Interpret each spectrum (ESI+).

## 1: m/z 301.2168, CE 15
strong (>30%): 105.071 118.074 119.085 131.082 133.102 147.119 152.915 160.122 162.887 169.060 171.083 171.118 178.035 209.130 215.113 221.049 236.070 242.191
Tentative composition C20H29O2+. Much of the strong signal is not assigned to this ion. The spectrum may be mixed. RT 441 s.

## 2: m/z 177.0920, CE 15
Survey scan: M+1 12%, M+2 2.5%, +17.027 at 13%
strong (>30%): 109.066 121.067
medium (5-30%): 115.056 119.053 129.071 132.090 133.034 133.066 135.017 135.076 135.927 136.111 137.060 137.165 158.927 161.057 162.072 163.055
Low-mass fragments fit 129.071 C10H9+, 109.066 C7H9O+. Formula: undetermined. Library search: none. RT 439 s.

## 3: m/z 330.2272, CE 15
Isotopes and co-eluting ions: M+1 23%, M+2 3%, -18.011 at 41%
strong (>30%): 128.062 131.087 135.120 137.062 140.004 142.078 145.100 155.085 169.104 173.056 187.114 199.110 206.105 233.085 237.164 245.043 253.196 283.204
Tentative composition C17H32NO5+. Another ion of the same compound would help confirm this. Much of the strong signal is not assigned to this ion. RT 397 s.

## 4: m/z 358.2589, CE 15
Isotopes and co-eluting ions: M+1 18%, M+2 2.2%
strong (>30%): 358.258 [C19H36NO5+ precursor]
medium (5-30%): 137.133 [C10H17+] 144.102 [C7H14NO2+] 155.143 [C10H19O+]
weak (<5%): 109.087 119.085 [C9H11+] 120.842 129.079 134.068 138.137 156.147 161.135 162.114 231.931 233.957 275.934 299.186 [C16H27O5+ (C3H9N lost)] 321.001
C19H36NO5+; most likely C19H35NO5 as [M+H]+. No structure assigned. (p = 0.83). RT 410 s.

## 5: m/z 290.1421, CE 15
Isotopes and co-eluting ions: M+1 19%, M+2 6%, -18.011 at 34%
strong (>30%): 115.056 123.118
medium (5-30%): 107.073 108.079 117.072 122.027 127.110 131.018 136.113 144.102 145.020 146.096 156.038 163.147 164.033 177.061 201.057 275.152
Low-mass fragments fit 136.113 C9H14N+, 123.118 C9H15+. Formula: undetermined. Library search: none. RT 382 s.

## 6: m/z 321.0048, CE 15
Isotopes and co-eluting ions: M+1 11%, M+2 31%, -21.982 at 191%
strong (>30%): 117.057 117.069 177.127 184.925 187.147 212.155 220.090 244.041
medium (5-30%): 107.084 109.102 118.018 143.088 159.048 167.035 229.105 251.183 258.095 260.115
Low-mass fragments fit 109.102 C8H13+. Formula: undetermined. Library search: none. RT 412 s.

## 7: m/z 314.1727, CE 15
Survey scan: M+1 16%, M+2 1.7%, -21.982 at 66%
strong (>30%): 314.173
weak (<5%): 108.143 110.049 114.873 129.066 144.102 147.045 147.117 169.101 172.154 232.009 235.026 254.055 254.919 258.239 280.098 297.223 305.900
Ion formula C17H25NNaO3+; adduct and structure open. Another ion of the same compound would help confirm this. RT 422 s.

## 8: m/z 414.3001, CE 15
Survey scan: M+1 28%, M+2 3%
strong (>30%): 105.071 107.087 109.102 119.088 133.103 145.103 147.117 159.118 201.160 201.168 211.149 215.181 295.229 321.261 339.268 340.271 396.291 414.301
Ion formula C26H40NO3+; adduct and structure open. RT 428 s.

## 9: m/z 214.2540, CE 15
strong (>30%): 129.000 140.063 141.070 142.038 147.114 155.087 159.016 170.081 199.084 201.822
Tentative composition C14H32N+. This scan alone may not settle the call. Much of the strong signal is not assigned to this ion. The spectrum may be mixed. RT 449 s.

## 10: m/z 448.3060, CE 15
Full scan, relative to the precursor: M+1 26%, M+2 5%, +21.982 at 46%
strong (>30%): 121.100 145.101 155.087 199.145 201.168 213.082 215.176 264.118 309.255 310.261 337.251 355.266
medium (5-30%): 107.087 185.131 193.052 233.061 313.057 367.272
Tentative composition C26H42NO5+. RT 435 s.

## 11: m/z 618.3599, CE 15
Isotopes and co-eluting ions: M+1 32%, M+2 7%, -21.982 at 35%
strong (>30%): 618.360 [C32H53NNaO9+ precursor]
weak (<5%): 226.070 244.079 [C8H15NNaO6+] 498.321 499.322 [C25H48NaO8+]
Tentatively CC(=O)NC1C(OC2CCC3(C)C(C2)CC(O)C2C3CCC3(C)C(C(C)CCC(=O)O)CCC23)OC(CO)C(O)C1O or a related isomer (C32H53NO9, [M+Na]+). (p = 0.51). RT 402 s.
Ranked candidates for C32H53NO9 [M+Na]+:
- CC(=O)NC1C(OC2CCC3(C)C(C2)CC(O)C2C3CCC3(C)C(C(C)CCC(=O)O)CCC23)OC(CO)C(O)C1O, p=0.12
- CC(=O)NC1C(OC2CC3C4CCC(C(C)CCC(=O)O)C4(C)CCC3C3(C)CCC(O)CC23)OC(CO)C(O)C1O, p=0.11
- CC(=O)NC1C(OC2CCC3(C)C(CCC4C3CC(O)C3(C)C(C(C)CCC(=O)O)CCC43)C2)OC(CO)C(O)C1O, p=0.09
- CC(=O)NC1C(OC2CC3CC(O)CCC3(C)C3CCC4(C)C(C(C)CCC(=O)O)CCC4C23)OC(CO)C(O)C1O, p=0.06
- CC(=O)NC1C(OC2CCC3(C)C(C2)C(O)CC2C4CCC(C(C)CCC(=O)O)C4(C)CCC23)OC(CO)C(O)C1O, p=0.05
- not listed, p=0.57

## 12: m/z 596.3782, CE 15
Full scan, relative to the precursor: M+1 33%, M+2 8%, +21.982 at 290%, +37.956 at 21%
strong (>30%): 126.056 [C6H8NO2+] 138.055 [C7H8NO2+]
medium (5-30%): 126.053 144.067 [C6H10NO3+] 168.065 [C8H10NO3+] 189.162 205.087 [C12H13O3+] 283.147 [C22H19+] 341.977 345.179 354.156 [C17H24NO7+] 412.134 461.309 470.257 470.267 471.267 573.715 596.380 [C32H54NO9+ precursor]
Tentative composition C32H54NO9+. (p = 0.58). RT 404 s.
Ranked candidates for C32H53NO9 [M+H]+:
- CC(=O)NC1C(OC2CCC3(C)C(CCC4C3CC(O)C3(C)C(C(C)CCC(=O)O)CCC43)C2)OC(CO)C(O)C1O, p=0.20
- CC(=O)NC1C(OC2CCC3(C)C(C2)CC(O)C2C3CCC3(C)C(C(C)CCC(=O)O)CCC23)OC(CO)C(O)C1O, p=0.14
- CC(=O)NC1C(OC2CCC3(C)C(C2)C(O)CC2C4CCC(C(C)CCC(=O)O)C4(C)CCC23)OC(CO)C(O)C1O, p=0.10
- CC(=O)NC1C(OC2CC3C4CCC(C(C)CCC(=O)O)C4(C)CCC3C3(C)CCC(O)CC23)OC(CO)C(O)C1O, p=0.07
- CC(=O)NC1C(OC2CC3CC(O)CCC3(C)C3CCC4(C)C(C(C)CCC(=O)O)CCC4C23)OC(CO)C(O)C1O, p=0.04
- not listed, p=0.45

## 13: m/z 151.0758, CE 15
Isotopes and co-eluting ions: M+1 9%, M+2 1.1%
strong (>30%): 151.077 [C9H11O2+ precursor]
medium (5-30%): 105.070 [C8H9+ (CH2O2 lost)] 108.058 123.079 [C8H11O+ (CO lost)] 123.085 126.047
Ion formula C9H11O2+; adduct and structure open. (p = 0.97). RT 407 s.
Ranked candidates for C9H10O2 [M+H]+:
- 2-(2-methylpropylidene)cyclopent-4-ene-1,3-dione, CC(C)C=C1C(=O)C=CC1=O, p=0.28
- CC1=CC(=O)C(C)=C(C)C1=O, p=0.04
- not listed, p=0.68

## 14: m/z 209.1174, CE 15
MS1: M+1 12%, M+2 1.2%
strong (>30%): 135.045 [C8H7O2+ (C4H10O lost)] 139.040 [C7H7O3+ (C5H10 lost)] 153.055 [C8H9O3+ (C4H8 lost)]
medium (5-30%): 107.052 121.029 [C7H5O2+ (C5H12O lost)] 154.059 209.117 [C12H17O3+ precursor]
weak (<5%): 105.071 111.046 [C6H7O2+ (C6H10O lost)] 127.039 [C6H7O3+ (C6H10 lost)] 130.081 136.048 137.052 152.044 152.051 164.115 165.071 166.056
C12H17O3+; most likely C12H16O3 as [M+H]+. No structure assigned. (p = 0.85). RT 456 s.

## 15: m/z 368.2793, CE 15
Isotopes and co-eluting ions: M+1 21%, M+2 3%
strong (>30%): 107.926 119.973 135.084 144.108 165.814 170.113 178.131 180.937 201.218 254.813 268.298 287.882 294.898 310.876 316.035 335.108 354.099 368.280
Tentative composition C21H38NO4+. This scan alone may not settle the call. Much of the strong signal is not assigned to this ion. RT 447 s.

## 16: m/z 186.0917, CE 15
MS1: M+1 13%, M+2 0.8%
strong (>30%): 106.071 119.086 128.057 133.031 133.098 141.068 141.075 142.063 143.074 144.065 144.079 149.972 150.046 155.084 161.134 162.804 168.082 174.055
Ion formula C12H12NO+; adduct and structure open. This scan alone may not settle the call. Much of the strong signal is not assigned to this ion. RT 421 s.

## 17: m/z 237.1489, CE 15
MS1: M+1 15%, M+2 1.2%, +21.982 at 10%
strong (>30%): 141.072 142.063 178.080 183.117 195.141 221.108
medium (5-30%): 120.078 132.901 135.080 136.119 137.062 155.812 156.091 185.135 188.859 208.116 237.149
Ion formula C14H21O3+; adduct and structure open. This scan alone may not settle the call. Much of the strong signal is not assigned to this ion. RT 451 s.

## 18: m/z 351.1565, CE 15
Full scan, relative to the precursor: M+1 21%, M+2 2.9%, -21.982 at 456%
strong (>30%): 115.024 115.055 [C9H7+] 121.867 123.042 [C5H8NaO2+] 143.050 [C10H7O+] 143.088 147.044 [C9H7O2+] 161.058 [C8H10NaO2+] 169.100 171.045 [C11H7O2+] 185.132 [C14H17+] 189.054 189.059 239.829 269.013 274.144
medium (5-30%): 168.095 179.087 [C14H11+]
Ion formula C20H24NaO4+; adduct and structure open. Another ion of the same compound would help confirm this. (p = 0.95). RT 390 s.

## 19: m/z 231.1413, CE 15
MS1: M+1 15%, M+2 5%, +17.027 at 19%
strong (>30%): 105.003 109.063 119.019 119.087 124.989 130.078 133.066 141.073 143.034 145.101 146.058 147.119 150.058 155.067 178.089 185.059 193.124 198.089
Formula: undetermined. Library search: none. RT 395 s.

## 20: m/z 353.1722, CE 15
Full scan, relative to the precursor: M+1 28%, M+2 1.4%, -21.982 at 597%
strong (>30%): 115.055 [C9H7+] 189.054 [C11H9O3+] 274.143
medium (5-30%): 105.070 [C8H9+] 107.090 137.063 147.047 161.059 170.188 173.131 188.153 195.012 219.085 249.265 250.060 251.181 [C19H23+] 275.138 325.286
Tentative composition C20H26NaO4+. Another ion of the same compound would help confirm this. (p = 0.85). RT 383 s.

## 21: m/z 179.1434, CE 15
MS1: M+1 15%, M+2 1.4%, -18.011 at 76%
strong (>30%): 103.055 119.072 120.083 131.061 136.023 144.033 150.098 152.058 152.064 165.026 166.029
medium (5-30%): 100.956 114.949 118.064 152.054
Tentative composition C12H19O+. Another ion of the same compound would help confirm this. Much of the strong signal is not assigned to this ion. RT 414 s.

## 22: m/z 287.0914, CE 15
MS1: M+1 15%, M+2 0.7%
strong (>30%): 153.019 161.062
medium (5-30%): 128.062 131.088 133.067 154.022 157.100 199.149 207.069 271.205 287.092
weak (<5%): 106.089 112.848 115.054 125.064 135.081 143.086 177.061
Tentatively isosakuranetin, COc1ccc(C2CC(=O)c3c(O)cc(O)cc3O2)cc1 or a related isomer (C16H14O5, [M+H]+). RT 442 s.

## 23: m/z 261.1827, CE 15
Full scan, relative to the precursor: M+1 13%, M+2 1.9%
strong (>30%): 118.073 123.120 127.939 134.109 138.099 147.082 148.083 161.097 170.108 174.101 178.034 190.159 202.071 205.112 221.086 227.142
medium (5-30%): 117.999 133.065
Tentative composition C17H25O2+. Possibly formed in the source. Much of the strong signal is not assigned to this ion. RT 444 s.

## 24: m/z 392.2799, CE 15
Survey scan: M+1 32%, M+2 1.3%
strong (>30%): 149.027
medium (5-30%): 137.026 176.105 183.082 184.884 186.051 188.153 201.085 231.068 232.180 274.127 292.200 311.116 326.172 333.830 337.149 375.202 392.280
Tentative composition C23H38NO4+. This scan alone may not settle the call. RT 454 s.

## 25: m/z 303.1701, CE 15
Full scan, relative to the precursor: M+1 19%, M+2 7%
strong (>30%): 243.149 [C15H19N2O+ (C2H4O2 lost)]
medium (5-30%): 124.075 [C7H10NO+] 148.076 [C9H10NO+] 185.109 187.125 201.140 [C13H17N2+] 202.121 [C13H16NO+] 214.110 215.117 [C13H15N2O+ (C4H8O2 lost)] 227.118 [C14H15N2O+ (C3H8O2 lost)] 228.125 229.131 230.140 231.145 244.151 303.171 [C17H23N2O3+ precursor]
weak (<5%): 174.091 [C11H12NO+] 198.128 [C14H16N+]
Tentatively CCC1=C(C)C(=O)NC1=Cc1[nH]c(C)c(CCC(=O)O)c1C or a related isomer (C17H22N2O3, [M+H]+). Likely class: Tetrapyrroles and derivatives. (p = 0.51). RT 419 s.
Ranked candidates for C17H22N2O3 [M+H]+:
- CCC1=C(C)C(=O)NC1=Cc1[nH]c(C)c(CCC(=O)O)c1C, p=0.20
- CCC1=C(CC)C(=Cc2[nH]cc(CCC(=O)O)c2C)NC1=O, p=0.04
- CCC1=C(C)C(=O)NC1=Cc1cc(C)c(CCCC(=O)O)[nH]1, p=0.03
- not listed, p=0.73

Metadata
Mass spectrometer: Waters SYNAPT G2-S
